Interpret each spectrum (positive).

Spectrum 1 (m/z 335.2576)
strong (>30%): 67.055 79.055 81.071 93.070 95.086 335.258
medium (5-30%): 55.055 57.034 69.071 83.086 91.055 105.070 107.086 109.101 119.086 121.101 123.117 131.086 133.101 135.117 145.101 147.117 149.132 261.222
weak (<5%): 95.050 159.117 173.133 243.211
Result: A weak lead: MG 18:3, C21H36O4, [M+H-H2O]+. Collision energy 27.5.
Assigned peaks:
  55.055 C4H7+
  57.034 C3H5O+
  67.055 C5H7+
  69.071 C5H9+
  79.055 C6H7+
  81.071 C6H9+
  83.086 C6H11+
  91.055 C7H7+
  93.070 C7H9+
  95.050 C6H7O+
  95.086 C7H11+
  105.070 C8H9+
  107.086 C8H11+
  109.101 C8H13+
  119.086 C9H11+
  121.101 C9H13+
  123.117 C9H15+
  131.086 C10H11+
  133.101 C10H13+
  135.117 C10H15+
  145.101 C11H13+
  147.117 C11H15+
  149.132 C11H17+
  159.117 C12H15+
  173.133 C13H17+
  243.211 C18H27+
  261.222 C18H29O+
  335.258 precursor

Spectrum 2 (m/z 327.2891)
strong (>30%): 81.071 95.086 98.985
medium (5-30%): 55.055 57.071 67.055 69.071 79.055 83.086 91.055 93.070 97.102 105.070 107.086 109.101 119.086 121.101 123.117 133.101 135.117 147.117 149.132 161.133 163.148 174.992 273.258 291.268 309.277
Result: C20H39O3+; most likely C20H38O3 as [M+H]+. No structure assigned. Collision energy 27.5.
Assigned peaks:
  55.055 C4H7+
  57.071 C4H9+
  67.055 C5H7+
  69.071 C5H9+
  79.055 C6H7+
  81.071 C6H9+
  83.086 C6H11+
  91.055 C7H7+
  93.070 C7H9+
  95.086 C7H11+
  97.102 C7H13+
  105.070 C8H9+
  107.086 C8H11+
  109.101 C8H13+
  119.086 C9H11+
  121.101 C9H13+
  123.117 C9H15+
  133.101 C10H13+
  135.117 C10H15+
  147.117 C11H15+
  149.132 C11H17+
  161.133 C12H17+
  163.148 C12H19+
  273.258 C20H33+
  291.268 C20H35O+

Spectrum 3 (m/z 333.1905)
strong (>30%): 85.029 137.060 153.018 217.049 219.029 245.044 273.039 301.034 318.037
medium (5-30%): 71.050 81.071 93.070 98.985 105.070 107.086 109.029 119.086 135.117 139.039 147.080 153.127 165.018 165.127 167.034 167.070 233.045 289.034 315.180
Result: C16H29O7+; most likely C16H28O7 as [M+H]+. No structure assigned. Collision energy 27.5.
Assigned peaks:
  71.050 C4H7O+
  81.071 C6H9+
  85.029 C4H5O2+
  93.070 C7H9+
  105.070 C8H9+
  107.086 C8H11+
  109.029 C6H5O2+
  119.086 C9H11+
  135.117 C10H15+
  137.060 C8H9O2+
  139.039 C7H7O3+
  147.080 C10H11O+
  153.018 C7H5O4+
  153.127 C10H17O+
  165.018 C8H5O4+
  165.127 C11H17O+
  167.034 C8H7O4+
  167.070 C9H11O3+
  315.180 C16H27O6+

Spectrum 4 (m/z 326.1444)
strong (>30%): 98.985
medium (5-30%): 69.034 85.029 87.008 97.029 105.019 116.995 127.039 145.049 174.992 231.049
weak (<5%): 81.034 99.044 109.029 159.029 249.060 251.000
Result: C12H24NO9+; most likely C12H20O9 as [M+NH4]+. No structure assigned. Some main peaks are unassigned, so the spectrum may be mixed. Collision energy 27.5.

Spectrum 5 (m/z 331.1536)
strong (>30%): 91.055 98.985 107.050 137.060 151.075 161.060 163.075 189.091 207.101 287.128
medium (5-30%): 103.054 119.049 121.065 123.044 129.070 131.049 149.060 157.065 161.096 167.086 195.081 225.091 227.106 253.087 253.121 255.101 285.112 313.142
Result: C19H23O5+; most likely C19H22O5 as [M+H]+. No structure assigned. Collision energy 27.5.
Assigned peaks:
  91.055 C7H7+
  103.054 C8H7+
  107.050 C7H7O+
  119.049 C8H7O+
  121.065 C8H9O+
  123.044 C7H7O2+
  129.070 C10H9+
  131.049 C9H7O+
  137.060 C8H9O2+
  149.060 C9H9O2+
  151.075 C9H11O2+
  157.065 C11H9O+
  161.060 C10H9O2+
  161.096 C11H13O+
  163.075 C10H11O2+
  167.086 C13H11+
  189.091 C12H13O2+
  195.081 C14H11O+
  207.101 C12H15O3+
  225.091 C15H13O2+
  227.106 C15H15O2+
  253.087 C16H13O3+
  255.101 C16H15O3+
  285.112 C17H17O4+
  287.128 C17H19O4+

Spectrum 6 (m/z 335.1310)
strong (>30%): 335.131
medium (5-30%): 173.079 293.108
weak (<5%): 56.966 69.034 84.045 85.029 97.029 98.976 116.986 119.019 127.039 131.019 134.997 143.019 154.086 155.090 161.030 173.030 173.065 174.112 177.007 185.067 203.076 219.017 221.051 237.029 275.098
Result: Mass differences fit C6H10O5 to 173.079. Small ions: 127.039 C6H7O3+, 97.029 C5H5O2+, 85.029 C4H5O2+, 84.045 C4H6NO+. Collision energy 27.5.

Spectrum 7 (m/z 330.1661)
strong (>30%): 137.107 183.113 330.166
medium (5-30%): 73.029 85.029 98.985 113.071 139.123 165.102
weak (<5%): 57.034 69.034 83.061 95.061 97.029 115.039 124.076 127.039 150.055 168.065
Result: Ranked ion formulas (unconfirmed): C14H24N3O6+, score 0.54. Top candidate: [M+H]+ of C14H23N3O6. Assuming C14H24N3O6+: fragment formulas: 183.113 C9H15N2O2+, 165.102 C9H13N2O+, 139.123 C8H15N2+, 137.107 C8H13N2+, 124.076 C7H10NO+, 113.071 C5H9N2O+, 85.029 C4H5O2+, 73.029 C3H5O2+. Collision energy 27.5.

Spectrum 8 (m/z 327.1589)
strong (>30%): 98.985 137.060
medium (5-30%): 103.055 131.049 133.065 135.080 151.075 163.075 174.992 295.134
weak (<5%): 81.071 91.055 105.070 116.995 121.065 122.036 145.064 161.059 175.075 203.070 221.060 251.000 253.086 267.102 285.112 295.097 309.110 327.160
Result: The ion is C20H23O4+. Some main peaks are unassigned, so the spectrum may be mixed. Collision energy 27.5.

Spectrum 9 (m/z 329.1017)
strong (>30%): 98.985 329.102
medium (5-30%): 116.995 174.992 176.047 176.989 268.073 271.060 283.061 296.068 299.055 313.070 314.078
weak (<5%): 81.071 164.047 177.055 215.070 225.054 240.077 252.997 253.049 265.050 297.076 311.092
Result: C18H17O6+; most likely C18H16O6 as [M+H]+. No structure assigned. Collision energy 27.5.

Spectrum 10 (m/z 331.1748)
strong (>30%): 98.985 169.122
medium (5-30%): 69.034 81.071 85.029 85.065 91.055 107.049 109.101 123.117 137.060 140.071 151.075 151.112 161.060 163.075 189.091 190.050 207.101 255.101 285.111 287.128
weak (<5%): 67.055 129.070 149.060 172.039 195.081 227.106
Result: C16H27O7+; most likely C16H26O7 as [M+H]+. No structure assigned. Collision energy 27.5.
Assigned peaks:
  67.055 C5H7+
  69.034 C4H5O+
  81.071 C6H9+
  85.029 C4H5O2+
  85.065 C5H9O+
  91.055 C7H7+
  107.049 C7H7O+
  109.101 C8H13+
  123.117 C9H15+
  129.070 C10H9+
  137.060 C8H9O2+
  149.060 C9H9O2+
  151.075 C9H11O2+
  151.112 C10H15O+
  161.060 C10H9O2+
  163.075 C10H11O2+
  169.122 C10H17O2+
  227.106 C15H15O2+

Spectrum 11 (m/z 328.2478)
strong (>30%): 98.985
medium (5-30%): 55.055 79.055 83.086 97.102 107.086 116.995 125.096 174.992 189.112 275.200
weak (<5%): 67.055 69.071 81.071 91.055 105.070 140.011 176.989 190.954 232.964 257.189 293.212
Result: The ion is C18H34NO4+. Some main peaks are unassigned, so the spectrum may be mixed. Collision energy 27.5.

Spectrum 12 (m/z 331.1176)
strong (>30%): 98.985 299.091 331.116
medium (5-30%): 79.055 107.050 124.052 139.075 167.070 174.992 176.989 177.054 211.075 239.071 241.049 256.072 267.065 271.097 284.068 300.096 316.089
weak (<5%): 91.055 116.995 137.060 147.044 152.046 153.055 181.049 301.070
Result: Ion formula probably C18H19O6+. Collision energy 27.5.
Assigned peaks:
  79.055 C6H7+
  91.055 C7H7+
  107.050 C7H7O+
  137.060 C8H9O2+
  139.075 C8H11O2+
  147.044 C9H7O2+
  153.055 C8H9O3+
  167.070 C9H11O3+
  177.054 C10H9O3+
  181.049 C9H9O4+
  211.075 C14H11O2+
  239.071 C15H11O3+
  241.049 C14H9O4+
  267.065 C16H11O4+
  271.097 C16H15O4+
  284.068 C16H12O5+•
  299.091 C17H15O5+
  331.116 precursor

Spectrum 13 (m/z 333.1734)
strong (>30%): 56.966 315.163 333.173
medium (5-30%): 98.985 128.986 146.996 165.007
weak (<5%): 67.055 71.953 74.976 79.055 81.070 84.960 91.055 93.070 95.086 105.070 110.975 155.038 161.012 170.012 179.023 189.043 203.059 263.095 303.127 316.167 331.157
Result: Probably not a sample metabolite as such: calcium adduct ion, CaC18H29O3+. Collision energy 27.5.

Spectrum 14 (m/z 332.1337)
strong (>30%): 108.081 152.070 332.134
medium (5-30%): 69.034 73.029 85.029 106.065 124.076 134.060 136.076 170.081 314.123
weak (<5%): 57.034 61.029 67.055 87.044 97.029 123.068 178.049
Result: [M+H]+ of C14H21NO8; a weak lead is Pyridoxine + O-Hex, Cc1ncc(COC2OC(CO)C(O)C(O)C2O)c(CO)c1O or something close to it. Collision energy 27.5.
Assigned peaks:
  69.034 C4H5O+
  73.029 C3H5O2+
  85.029 C4H5O2+
  97.029 C5H5O2+
  106.065 C7H8N+
  108.081 C7H10N+
  124.076 C7H10NO+
  134.060 C8H8NO+
  136.076 C8H10NO+
  152.070 C8H10NO2+
  170.081 C8H12NO3+
  314.123 C14H20NO7+
  332.134 precursor
Ranked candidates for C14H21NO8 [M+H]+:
  Pyridoxine + O-Hex, Cc1ncc(COC2OC(CO)C(O)C(O)C2O)c(CO)c1O: 0.24
  Cc1ncc(COCC2OC(O)C(O)C(O)C2O)c(CO)c1O: 0.06
  Cc1ncc(COC2(CO)OC(CO)C(O)C2O)c(CO)c1O: 0.04
  not listed: 0.66

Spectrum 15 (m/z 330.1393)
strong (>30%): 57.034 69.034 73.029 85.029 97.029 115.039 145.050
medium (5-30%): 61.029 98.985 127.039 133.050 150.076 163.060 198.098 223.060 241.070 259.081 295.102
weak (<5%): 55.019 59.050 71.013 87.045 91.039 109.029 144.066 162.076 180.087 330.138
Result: [M+NH4]+ of C11H20O10; a weak lead is Glcp-(1<->1)-Xylp, OCC1OC(OC2OCC(O)C(O)C2O)C(O)C(O)C1O or something close to it. Likely class: Organooxygen compounds. Collision energy 27.5.
Assigned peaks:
  57.034 C3H5O+
  61.029 C2H5O2+
  69.034 C4H5O+
  71.013 C3H3O2+
  73.029 C3H5O2+
  85.029 C4H5O2+
  91.039 C3H7O3+
  97.029 C5H5O2+
  109.029 C6H5O2+
  115.039 C5H7O3+
  127.039 C6H7O3+
  133.050 C5H9O4+
  145.050 C6H9O4+
  150.076 C5H12NO4+
  163.060 C6H11O5+
  198.098 C6H16NO6+
  241.070 C11H13O6+
  259.081 C11H15O7+
  295.102 C11H19O9+
  330.138 precursor
Ranked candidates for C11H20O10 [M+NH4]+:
  Vicianose, OC1COC(OCC2OC(O)C(O)C(O)C2O)C(O)C1O: 0.14
  Glcp-(1<->1)-Xylp, OCC1OC(OC2OCC(O)C(O)C2O)C(O)C(O)C1O: 0.07
  Galactose-beta-1,4-xylose, OCC1OC(OC2COC(O)C(O)C2O)C(O)C(O)C1O: 0.07
  sambubiose, OCC1OC(O)C(OC2OCC(O)C(O)C2O)C(O)C1O: 0.04
  beta-Gal-(1->3)-Ara, OCC1OC(OC2C(O)COC(O)C2O)C(O)C(O)C1O: 0.04
  not listed: 0.64

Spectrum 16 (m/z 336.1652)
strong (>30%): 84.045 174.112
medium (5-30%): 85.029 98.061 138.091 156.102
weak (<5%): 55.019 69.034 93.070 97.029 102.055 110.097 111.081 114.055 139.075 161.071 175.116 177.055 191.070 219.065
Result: C14H26NO8+; most likely C14H25NO8 as [M+H]+. No structure assigned. Collision energy 27.5.
Assigned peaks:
  84.045 C4H6NO+
  85.029 C4H5O2+
  98.061 C5H8NO+
  138.091 C8H12NO+
  156.102 C8H14NO2+
  174.112 C8H16NO3+

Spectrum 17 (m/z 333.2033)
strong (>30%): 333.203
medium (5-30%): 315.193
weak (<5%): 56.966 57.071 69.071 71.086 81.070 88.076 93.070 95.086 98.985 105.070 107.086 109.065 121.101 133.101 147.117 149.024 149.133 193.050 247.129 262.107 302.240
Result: Mass differences fit H2O to 315.193. Small ions: 149.133 C11H17+, 147.117 C11H15+, 133.101 C10H13+, 121.101 C9H13+, 109.065 C7H9O+, 107.086 C8H11+, 105.070 C8H9+, 95.086 C7H11+, 93.070 C7H9+, 88.076 C4H10NO+, 81.070 C6H9+, 71.086 C5H11+. Collision energy 27.5.

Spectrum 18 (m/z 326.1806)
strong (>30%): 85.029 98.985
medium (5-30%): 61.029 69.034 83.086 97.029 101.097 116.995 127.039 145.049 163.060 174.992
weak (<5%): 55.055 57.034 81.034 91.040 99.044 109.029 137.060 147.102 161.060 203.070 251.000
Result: C13H28NO8+; most likely C13H24O8 as [M+NH4]+. No structure assigned. Some main peaks are unassigned, so the spectrum may be mixed. Collision energy 27.5.

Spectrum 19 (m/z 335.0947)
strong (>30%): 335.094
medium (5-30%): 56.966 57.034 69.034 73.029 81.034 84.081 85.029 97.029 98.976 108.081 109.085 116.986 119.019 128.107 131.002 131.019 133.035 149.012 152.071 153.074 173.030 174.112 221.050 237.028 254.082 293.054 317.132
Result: Small ions: 152.071 C8H10NO2+, 128.107 C7H14NO+, 108.081 C7H10N+, 97.029 C5H5O2+, 85.029 C4H5O2+, 84.081 C5H10N+, 81.034 C5H5O+. Collision energy 27.5.

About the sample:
Species named by the depositors: Lespedeza thunbergii subsp. Formosa
Acquired on: Q Exactive
Dataset: Reference metabolome of Lespedeza thunbergii subsp. Formosa, several tissues, redundant spectra removed
